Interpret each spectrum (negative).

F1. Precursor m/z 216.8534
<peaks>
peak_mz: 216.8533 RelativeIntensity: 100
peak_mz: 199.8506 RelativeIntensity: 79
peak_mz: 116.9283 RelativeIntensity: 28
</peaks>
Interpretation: Likely inorganic or metal-containing ion. Elutes at 5.2 min. CE 30.

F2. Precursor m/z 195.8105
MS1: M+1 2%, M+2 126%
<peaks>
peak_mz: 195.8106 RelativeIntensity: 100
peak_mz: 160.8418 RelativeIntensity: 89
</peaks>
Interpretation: Likely inorganic or metal-containing ion. This scan alone may not settle the call. Elutes at 5.2 min. CE 30.

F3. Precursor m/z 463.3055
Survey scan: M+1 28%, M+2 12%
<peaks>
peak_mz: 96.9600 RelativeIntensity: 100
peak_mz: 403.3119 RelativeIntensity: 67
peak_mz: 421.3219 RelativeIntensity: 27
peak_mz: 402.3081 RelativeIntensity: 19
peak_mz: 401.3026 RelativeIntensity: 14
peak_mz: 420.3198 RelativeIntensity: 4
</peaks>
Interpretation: Ion formula C27H43O6-; adduct and structure open. This scan alone may not settle the call. Much of the strong signal is not assigned to this ion. Elutes at 5.2 min. CE 30.

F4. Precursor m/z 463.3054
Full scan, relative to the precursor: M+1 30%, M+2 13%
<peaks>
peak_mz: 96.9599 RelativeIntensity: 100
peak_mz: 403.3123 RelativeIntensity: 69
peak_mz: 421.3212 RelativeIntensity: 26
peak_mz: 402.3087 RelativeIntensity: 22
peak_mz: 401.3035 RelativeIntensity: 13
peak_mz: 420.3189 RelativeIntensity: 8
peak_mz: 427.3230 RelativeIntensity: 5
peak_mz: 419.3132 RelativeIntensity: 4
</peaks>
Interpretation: Ion formula C27H43O6-; adduct and structure open. This scan alone may not settle the call. Much of the strong signal is not assigned to this ion. Elutes at 5.2 min. CE 30.

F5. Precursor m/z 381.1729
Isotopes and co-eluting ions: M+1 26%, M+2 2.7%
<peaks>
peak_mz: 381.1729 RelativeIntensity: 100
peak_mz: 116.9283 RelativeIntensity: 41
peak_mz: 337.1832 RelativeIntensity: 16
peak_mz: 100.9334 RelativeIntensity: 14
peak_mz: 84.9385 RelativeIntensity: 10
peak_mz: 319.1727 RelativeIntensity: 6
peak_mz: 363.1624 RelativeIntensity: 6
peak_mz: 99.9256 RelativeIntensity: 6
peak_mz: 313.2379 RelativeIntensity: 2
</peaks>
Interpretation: Reads as chromium adduct ion (CrC18H33O5-). Elutes at 5.2 min. CE 30.

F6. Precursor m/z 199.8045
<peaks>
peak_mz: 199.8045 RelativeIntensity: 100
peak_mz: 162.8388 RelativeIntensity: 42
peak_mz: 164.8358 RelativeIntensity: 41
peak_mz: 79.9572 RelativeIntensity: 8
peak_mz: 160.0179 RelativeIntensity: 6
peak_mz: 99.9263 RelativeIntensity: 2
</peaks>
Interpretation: Likely inorganic or metal-containing ion. Elutes at 5.2 min. CE 30.

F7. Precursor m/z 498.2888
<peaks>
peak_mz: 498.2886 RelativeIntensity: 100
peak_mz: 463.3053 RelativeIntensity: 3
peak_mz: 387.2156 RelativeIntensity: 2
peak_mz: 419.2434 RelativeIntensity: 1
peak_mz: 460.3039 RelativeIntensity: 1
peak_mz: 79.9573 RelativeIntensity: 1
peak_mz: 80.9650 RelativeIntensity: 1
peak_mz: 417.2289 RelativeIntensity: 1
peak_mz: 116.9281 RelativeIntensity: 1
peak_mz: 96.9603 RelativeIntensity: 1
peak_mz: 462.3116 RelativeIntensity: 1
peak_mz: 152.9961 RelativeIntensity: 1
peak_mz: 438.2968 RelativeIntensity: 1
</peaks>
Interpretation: Tentative composition C26H44NO6S-. This scan alone may not settle the call. Elutes at 5.2 min. CE 30.

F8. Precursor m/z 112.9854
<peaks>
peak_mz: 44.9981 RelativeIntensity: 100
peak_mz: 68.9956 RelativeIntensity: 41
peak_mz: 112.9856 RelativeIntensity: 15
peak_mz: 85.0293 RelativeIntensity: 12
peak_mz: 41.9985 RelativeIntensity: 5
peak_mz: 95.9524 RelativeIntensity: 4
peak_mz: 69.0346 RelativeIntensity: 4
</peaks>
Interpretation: Ion formula C2F3O2-; adduct and structure open. Much of the strong signal is not assigned to this ion. Elutes at 5.2 min. CE 30.

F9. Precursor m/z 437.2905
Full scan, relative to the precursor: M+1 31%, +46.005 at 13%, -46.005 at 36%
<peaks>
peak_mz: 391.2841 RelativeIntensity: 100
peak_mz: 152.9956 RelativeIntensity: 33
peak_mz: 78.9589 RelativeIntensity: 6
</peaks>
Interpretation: Ion formula C25H41O6-; adduct and structure open. Likely class: Steroids and steroid derivatives. This scan alone may not settle the call. Elutes at 5.2 min. CE 30.
Assigned peaks: 391.2841 C24H39O4- loss of CH2O2

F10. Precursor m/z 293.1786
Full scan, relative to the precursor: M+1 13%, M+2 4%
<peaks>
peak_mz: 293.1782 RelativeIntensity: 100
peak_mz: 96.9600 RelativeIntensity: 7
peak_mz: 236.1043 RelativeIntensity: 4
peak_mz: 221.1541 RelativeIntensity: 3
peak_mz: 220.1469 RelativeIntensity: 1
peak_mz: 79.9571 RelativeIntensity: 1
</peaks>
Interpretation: [M-H]- of C14H30O4S; a weak lead is Myristyl sulfate, CCCCCCCCCCCCCCOS(=O)(=O)O or something close to it. Elutes at 5.2 min. CE 30.
Assigned peaks: 96.9600 HO4S-; 221.1541 C14H21O2- loss of H8O2S; 293.1782 C14H29O4S- (precursor)
Structure candidates for C14H30O4S [M-H]-, most likely first: Myristyl sulfate, CCCCCCCCCCCCCCOS(=O)(=O)O: 51%; sodium-tetradecyl-sulfate, CCCCC(CC)CCC(CC(C)C)OS(=O)(=O)O: 11%; other: 38%

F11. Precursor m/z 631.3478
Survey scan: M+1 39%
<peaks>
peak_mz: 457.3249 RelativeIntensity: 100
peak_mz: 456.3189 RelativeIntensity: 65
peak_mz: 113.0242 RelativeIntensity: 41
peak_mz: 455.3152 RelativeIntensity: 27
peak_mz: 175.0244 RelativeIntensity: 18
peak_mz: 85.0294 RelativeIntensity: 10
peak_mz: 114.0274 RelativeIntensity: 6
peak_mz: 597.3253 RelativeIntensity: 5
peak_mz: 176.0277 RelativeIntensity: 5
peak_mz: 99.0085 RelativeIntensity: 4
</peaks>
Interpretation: Ion C35H51O10-, likely [M-H]- of C35H52O10; structure open. Much of the strong signal is not assigned to this ion. Elutes at 5.2 min. CE 30.

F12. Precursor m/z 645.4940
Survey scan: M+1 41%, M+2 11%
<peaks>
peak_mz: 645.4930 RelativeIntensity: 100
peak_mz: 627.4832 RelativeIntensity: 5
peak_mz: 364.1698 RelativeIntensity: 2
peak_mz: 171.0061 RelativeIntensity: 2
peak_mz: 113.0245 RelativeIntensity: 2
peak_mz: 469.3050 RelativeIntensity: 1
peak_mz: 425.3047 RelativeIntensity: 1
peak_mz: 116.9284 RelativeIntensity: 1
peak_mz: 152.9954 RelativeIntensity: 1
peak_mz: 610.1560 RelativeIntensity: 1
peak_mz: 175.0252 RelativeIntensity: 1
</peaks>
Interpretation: Tentative composition C36H69O9-. This scan alone may not settle the call. Elutes at 5.2 min. CE 30.

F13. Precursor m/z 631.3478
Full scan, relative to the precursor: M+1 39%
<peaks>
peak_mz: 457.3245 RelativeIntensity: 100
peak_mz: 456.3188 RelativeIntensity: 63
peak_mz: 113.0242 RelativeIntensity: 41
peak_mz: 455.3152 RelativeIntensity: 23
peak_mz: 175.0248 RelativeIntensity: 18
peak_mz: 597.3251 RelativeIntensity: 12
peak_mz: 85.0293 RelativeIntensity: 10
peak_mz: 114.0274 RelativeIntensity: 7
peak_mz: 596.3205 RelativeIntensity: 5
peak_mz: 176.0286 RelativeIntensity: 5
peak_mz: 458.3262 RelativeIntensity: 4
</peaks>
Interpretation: Ion C35H51O10-, likely [M-H]- of C35H52O10; structure open. Much of the strong signal is not assigned to this ion. Elutes at 5.2 min. CE 30.

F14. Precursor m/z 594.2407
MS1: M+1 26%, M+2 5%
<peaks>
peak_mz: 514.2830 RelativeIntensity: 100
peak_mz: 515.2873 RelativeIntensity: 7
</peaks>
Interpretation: Tentative composition C26H44NO10S2-. Elutes at 5.2 min. CE 30.
Assigned peaks: 514.2830 C26H44NO7S- loss of SO3

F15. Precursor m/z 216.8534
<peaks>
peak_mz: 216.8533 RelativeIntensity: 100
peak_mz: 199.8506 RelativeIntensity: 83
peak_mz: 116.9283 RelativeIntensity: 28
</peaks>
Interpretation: Likely inorganic or metal-containing ion. Elutes at 5.2 min. CE 30.

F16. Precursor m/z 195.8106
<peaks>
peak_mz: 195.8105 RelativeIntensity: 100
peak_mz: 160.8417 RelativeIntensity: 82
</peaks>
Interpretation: Likely inorganic or metal-containing ion. This scan alone may not settle the call. Elutes at 5.2 min. CE 30.

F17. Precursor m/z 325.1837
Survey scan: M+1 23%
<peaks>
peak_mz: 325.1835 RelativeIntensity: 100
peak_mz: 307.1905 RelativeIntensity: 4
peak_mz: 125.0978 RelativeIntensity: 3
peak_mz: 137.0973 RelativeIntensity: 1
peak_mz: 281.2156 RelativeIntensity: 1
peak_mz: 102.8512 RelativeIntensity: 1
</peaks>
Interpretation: Tentative composition C18H29O3S-. This scan alone may not settle the call. Elutes at 5.2 min. CE 30.

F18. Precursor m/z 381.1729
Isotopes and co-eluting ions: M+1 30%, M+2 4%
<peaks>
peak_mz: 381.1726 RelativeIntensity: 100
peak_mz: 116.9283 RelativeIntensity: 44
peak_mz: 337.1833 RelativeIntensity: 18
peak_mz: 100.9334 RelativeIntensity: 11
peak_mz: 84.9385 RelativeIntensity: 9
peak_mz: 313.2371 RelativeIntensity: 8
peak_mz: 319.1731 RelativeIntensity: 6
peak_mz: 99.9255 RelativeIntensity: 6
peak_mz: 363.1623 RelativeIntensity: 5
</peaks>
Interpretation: Reads as chromium adduct ion (CrC18H33O5-). Elutes at 5.2 min. CE 30.

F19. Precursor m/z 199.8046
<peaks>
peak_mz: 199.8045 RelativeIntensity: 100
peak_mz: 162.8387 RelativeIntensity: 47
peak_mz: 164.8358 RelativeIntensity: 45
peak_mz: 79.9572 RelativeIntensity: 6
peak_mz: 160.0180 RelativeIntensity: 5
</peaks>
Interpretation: Likely inorganic or metal-containing ion. Elutes at 5.3 min. CE 30.

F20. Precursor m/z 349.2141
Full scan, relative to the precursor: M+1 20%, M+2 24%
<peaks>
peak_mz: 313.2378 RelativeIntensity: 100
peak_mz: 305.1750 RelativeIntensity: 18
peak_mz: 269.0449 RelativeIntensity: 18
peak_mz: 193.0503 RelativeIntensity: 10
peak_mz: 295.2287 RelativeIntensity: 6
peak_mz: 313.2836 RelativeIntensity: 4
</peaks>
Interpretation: Ion C18H34ClO4-, likely [M+Cl]- of C18H34O4; structure open. Elutes at 5.3 min. CE 30.
Assigned peaks: 313.2378 C18H33O4- loss of HCl
Structure candidates for C18H34O4 [M+Cl]-, most likely first: 9-hydroxy-9-(5-pentyloxolan-2-yl)nonanoic acid, CCCCCC1CCC(C(O)CCCCCCCC(=O)O)O1: 10%; other: 90%

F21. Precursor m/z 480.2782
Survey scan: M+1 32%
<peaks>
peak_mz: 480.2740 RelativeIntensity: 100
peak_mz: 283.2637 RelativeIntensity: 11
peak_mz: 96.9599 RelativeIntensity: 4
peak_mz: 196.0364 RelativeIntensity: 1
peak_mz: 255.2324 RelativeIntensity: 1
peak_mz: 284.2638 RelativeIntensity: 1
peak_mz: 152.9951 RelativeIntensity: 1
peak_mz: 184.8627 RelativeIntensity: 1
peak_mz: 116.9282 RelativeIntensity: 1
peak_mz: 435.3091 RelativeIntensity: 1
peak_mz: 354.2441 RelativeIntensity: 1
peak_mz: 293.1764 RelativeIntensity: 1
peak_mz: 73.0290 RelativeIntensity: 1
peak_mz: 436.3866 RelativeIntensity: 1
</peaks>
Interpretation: Candidate ion formulas, none certain: C26H42NO5S-, score 0.32. Elutes at 5.3 min. CE 30.

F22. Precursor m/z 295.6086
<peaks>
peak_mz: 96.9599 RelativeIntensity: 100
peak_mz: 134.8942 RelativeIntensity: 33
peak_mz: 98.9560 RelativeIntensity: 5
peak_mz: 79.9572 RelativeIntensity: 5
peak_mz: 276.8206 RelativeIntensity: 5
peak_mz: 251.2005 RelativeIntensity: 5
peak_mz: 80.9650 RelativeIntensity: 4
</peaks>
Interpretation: Likely inorganic or metal-containing ion. Elutes at 5.3 min. CE 30.

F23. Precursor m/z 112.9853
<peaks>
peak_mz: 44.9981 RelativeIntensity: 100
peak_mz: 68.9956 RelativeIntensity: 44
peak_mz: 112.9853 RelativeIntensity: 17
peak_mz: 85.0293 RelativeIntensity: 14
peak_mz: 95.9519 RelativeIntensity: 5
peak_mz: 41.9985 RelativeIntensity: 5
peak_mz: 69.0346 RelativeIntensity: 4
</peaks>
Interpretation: Ion formula C2F3O2-; adduct and structure open. Much of the strong signal is not assigned to this ion. Elutes at 5.3 min. CE 30.

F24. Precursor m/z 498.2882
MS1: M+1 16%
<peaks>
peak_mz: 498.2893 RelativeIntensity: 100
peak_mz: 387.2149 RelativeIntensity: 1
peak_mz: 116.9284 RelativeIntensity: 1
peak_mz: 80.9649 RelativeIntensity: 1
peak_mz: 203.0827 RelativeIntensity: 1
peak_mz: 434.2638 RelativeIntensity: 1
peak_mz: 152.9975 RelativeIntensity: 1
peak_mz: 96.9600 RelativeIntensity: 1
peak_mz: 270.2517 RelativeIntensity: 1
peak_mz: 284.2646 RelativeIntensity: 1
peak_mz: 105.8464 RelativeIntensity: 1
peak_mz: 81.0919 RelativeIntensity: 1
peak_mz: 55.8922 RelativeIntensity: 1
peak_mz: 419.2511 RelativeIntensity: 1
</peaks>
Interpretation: Tentative composition C26H44NO6S-. This scan alone may not settle the call. Elutes at 5.3 min. CE 30.

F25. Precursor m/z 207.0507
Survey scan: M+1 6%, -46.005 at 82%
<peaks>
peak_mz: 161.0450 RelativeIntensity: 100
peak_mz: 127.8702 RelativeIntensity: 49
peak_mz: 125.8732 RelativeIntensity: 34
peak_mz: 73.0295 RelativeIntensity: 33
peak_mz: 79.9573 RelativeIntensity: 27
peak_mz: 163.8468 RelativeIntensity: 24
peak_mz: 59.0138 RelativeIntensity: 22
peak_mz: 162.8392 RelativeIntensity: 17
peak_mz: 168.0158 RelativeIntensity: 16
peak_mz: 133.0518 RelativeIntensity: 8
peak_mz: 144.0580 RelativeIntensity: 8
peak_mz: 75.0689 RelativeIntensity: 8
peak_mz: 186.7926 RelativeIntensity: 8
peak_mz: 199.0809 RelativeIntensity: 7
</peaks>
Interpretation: Ion formula C7H11O7-; adduct and structure open. Much of the strong signal is not assigned to this ion. Elutes at 5.3 min. CE 30.

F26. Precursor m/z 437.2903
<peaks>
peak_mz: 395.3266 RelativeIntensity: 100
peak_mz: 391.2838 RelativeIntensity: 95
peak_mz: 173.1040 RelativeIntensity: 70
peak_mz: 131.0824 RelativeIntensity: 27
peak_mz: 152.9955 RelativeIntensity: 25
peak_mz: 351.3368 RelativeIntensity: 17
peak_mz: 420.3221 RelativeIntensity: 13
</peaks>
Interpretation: Tentative composition C25H41O6-. The spectrum may be mixed. Elutes at 5.3 min. CE 30.

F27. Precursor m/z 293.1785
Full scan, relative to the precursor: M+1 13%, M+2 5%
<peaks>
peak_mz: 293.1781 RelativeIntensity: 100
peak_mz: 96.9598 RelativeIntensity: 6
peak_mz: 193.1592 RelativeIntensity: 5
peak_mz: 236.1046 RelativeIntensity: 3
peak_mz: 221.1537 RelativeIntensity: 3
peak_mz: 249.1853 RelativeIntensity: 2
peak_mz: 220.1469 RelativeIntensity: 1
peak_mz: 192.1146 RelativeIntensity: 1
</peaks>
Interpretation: [M-H]- of C14H30O4S; a weak lead is Myristyl sulfate, CCCCCCCCCCCCCCOS(=O)(=O)O or something close to it. This scan alone may not settle the call. Elutes at 5.3 min. CE 30.
Assigned peaks: 96.9598 HO4S-; 193.1592 C13H21O-; 221.1537 C14H21O2- loss of H8O2S; 293.1781 C14H29O4S- (precursor)
Structure candidates for C14H30O4S [M-H]-, most likely first: Myristyl sulfate, CCCCCCCCCCCCCCOS(=O)(=O)O: 63%; other: 37%

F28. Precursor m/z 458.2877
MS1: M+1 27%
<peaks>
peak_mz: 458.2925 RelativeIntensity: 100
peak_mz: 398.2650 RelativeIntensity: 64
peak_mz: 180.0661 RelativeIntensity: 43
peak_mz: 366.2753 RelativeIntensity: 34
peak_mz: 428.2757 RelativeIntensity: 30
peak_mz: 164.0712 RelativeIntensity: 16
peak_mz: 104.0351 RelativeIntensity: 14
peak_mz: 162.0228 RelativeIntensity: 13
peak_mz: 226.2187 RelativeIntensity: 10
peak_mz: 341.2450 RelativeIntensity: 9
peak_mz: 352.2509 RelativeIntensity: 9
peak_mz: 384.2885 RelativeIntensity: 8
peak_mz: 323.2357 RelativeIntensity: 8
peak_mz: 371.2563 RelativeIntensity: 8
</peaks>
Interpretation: Mass differences fit C2H2O3 to 384.2885. Elutes at 5.3 min. CE 30.

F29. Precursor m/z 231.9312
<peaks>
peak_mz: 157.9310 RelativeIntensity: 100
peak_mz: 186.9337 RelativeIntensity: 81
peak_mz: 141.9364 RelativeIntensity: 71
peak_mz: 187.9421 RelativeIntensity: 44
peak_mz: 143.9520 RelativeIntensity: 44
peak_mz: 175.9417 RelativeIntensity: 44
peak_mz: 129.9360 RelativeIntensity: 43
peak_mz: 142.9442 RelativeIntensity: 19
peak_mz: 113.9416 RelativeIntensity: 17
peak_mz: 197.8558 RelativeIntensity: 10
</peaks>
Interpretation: Likely inorganic or metal-containing ion. Elutes at 5.3 min. CE 30.

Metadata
Species: Mus musculus
Acquired on: Thermo Orbitrap Exploris 120
Preparation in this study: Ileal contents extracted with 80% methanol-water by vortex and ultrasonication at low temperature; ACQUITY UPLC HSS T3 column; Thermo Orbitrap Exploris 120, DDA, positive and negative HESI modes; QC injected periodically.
Time: 8 weeks
Strain: C57BL/6J
Material: ileal contents
Dose: 24 mg/kg
Extract: 80% methanol-water
Treatment: sodium fluoride (gavage)
Data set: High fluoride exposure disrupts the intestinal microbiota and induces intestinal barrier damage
